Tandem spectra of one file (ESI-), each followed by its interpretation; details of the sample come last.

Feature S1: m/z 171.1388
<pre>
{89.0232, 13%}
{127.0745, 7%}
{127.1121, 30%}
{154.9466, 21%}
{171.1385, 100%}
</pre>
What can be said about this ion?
Best ion formula, uncertain: C10H19O2-. A better scan would help confirm this. The spectrum may be mixed. It comes off at 8.0 min. CE 24.

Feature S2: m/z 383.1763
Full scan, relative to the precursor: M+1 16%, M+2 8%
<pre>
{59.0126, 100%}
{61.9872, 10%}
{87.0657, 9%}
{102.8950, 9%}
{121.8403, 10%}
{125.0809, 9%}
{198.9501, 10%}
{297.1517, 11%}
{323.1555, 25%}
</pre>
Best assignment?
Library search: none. No formula scored well. Precursor loses C2H4O2 to 323.1555. It comes off at 8.1 min. CE 24.

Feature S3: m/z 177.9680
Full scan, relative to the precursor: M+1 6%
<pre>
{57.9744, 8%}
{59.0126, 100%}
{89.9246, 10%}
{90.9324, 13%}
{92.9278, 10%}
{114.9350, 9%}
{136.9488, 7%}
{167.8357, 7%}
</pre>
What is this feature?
Reads as inorganic or metal-containing ion. Estimated probability 0.80. It comes off at 8.1 min. CE 24.

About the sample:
Organism: Homo sapiens
Instrument: Thermo Q Exactive Orbitrap
Preparation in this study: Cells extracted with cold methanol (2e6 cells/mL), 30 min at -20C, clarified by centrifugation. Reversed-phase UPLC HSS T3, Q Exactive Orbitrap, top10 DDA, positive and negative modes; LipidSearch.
This injection: material: cultured cells; strain: K562; genotype: IFITM3 overexpression; group: K562 Oe-IFITM3; chromatography: Reversed phase; ACQUITY UPLC HSS T3 (150 x 2.1mm,1.8um)
Title: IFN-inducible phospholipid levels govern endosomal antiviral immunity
